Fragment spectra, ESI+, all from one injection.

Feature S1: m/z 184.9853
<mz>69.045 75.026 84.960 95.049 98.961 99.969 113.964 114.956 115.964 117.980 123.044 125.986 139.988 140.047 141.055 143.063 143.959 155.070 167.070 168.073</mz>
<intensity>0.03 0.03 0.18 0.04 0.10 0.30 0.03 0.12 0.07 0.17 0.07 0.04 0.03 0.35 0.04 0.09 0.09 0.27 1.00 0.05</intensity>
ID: Likely inorganic or metal-containing ion. A better scan would help confirm this. tR 5.4 min.

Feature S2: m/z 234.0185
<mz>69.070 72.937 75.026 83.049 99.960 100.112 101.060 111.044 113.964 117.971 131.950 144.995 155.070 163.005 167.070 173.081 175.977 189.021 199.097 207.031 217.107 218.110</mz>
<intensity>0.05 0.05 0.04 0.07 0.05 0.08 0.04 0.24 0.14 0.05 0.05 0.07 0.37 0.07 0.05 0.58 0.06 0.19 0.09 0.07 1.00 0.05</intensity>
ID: No confident match or formula. tR 5.4 min.

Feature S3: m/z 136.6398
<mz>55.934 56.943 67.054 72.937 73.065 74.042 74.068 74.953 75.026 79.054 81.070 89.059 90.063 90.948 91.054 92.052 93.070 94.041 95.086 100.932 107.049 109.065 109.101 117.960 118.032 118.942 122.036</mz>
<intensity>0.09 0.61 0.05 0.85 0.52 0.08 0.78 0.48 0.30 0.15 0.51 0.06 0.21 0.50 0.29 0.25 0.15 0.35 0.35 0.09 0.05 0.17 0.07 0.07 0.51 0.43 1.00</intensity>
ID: No confident match or formula. tR 5.4 min.

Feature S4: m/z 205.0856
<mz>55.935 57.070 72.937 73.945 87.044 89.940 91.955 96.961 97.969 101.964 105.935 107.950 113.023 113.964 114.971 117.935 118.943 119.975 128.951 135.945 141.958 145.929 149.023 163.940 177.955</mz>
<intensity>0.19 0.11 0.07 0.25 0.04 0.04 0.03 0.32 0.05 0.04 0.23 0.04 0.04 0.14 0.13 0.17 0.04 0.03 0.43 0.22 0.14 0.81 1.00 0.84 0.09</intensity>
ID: [M+H-H2O]+ of C12H14O4; a weak lead is Monobutyl phthalate, CCCCOC(=O)c1ccccc1C(=O)O or something close to it. Much of the strong signal is not assigned to this ion. tR 5.5 min.

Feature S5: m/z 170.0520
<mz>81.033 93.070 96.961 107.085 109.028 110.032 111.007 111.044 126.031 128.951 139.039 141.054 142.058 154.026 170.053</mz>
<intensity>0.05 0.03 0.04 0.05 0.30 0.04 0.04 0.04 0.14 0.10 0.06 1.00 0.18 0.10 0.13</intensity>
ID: Ion C8H9O4+, likely [M+H]+ of C8H8O4; structure open. What was isolated is the M+1 isotope of that ion. tR 5.4 min.

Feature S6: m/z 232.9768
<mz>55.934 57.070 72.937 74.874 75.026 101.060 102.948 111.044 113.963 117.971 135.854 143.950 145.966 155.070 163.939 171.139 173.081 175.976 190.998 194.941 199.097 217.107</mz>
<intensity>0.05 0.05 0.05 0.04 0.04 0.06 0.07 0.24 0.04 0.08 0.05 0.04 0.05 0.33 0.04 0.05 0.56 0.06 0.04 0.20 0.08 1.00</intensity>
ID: No confident match or formula. tR 5.5 min.

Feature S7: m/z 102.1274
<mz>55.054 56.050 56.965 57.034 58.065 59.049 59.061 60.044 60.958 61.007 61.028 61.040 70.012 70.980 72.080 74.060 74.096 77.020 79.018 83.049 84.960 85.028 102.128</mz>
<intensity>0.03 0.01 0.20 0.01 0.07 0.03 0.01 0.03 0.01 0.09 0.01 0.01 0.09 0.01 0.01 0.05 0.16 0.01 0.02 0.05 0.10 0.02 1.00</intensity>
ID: The ion is C6H16N+. tR 5.4 min.

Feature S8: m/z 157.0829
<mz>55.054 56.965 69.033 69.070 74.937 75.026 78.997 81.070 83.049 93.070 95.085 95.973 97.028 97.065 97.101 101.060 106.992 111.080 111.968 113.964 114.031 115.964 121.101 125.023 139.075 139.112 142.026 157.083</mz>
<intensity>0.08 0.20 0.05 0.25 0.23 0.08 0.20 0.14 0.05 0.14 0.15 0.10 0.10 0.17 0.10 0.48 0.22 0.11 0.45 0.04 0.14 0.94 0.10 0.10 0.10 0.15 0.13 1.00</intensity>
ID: Best ion formula, uncertain: C6H14NaO3+. This spectrum alone may not be enough to confirm it. Much of the strong signal is not assigned to this ion. tR 5.4 min.

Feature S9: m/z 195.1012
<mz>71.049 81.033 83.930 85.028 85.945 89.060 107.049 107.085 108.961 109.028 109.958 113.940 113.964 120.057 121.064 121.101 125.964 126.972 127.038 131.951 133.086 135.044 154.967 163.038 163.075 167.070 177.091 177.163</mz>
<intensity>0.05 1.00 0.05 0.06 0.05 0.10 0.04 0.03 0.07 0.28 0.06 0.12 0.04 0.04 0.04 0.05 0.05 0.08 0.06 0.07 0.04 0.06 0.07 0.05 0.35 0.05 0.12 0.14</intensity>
<label>"C4H7O+" "C5H5O+" "" "C4H5O2+" "" "" "" "" "" "C6H5O2+ (loss of C5H10O)" "" "" "" "" "C8H9O+ (loss of C3H6O2)" "C9H13+ (loss of C2H2O3)" "" "" "C6H7O3+ (loss of C5H8)" "" "" "C8H7O2+ (loss of C3H8O)" "" "" "C10H11O2+ (loss of CH4O)" "C9H11O3+ (loss of C2H4)" "C11H13O2+ (loss of H2O)" ""</label>
ID: Ion C11H15O3+, likely [M+H]+ of C11H14O3; structure open. tR 5.5 min.

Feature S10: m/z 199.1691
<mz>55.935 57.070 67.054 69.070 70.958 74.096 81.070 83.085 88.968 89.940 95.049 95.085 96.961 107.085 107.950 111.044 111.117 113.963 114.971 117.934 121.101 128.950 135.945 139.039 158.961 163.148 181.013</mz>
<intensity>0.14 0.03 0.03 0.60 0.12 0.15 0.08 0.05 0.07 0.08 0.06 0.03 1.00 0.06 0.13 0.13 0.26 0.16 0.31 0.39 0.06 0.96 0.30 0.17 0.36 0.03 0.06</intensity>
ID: Ion C12H23O2+, likely [M+H]+ of C12H22O2; structure open. Much of the strong signal is not assigned to this ion. tR 5.5 min.

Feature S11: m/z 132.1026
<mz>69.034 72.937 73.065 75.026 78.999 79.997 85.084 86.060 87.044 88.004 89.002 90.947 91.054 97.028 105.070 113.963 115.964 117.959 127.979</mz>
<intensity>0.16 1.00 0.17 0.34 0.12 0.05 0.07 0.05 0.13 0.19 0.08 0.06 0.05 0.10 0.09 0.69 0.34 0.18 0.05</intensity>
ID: Losses from the precursor: C2H7N to 87.044. Low-mass fragments fit 87.044 C4H7O2+, 73.065 C4H9O+. tR 5.4 min.

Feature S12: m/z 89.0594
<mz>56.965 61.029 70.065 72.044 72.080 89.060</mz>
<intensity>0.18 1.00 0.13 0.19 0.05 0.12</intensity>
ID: Losses from the precursor: C2H4 to 61.029. Low-mass fragments fit 61.029 C2H5O2+. tR 5.4 min.

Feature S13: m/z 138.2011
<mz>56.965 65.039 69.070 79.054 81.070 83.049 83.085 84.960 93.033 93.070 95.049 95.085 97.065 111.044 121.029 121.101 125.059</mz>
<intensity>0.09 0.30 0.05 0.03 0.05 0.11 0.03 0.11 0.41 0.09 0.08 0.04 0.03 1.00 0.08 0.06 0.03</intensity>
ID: No annotation. tR 5.4 min.

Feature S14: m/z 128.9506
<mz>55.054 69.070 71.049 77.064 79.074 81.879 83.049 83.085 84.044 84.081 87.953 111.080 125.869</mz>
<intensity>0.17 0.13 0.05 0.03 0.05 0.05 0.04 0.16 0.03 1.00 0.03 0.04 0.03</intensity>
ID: Unassigned. tR 5.4 min.

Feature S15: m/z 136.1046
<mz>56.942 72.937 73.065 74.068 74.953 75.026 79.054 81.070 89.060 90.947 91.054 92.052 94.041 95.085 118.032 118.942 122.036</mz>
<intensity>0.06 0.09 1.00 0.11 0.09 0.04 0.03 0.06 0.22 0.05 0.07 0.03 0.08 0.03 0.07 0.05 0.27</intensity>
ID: [M+H]+ of C6H14O3, probably 2-(2-Ethoxyethoxy)ethanol, CCOCCOCCO. What was isolated is the M+1 isotope of that ion. tR 5.5 min.

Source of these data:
Listed for the study as a whole: Aspergillaceae sp., Meruliaceae sp.
MS platform: Q Exactive Plus
Extract: 50/50 methanol/water
Material: unwetted wood shavings
Title: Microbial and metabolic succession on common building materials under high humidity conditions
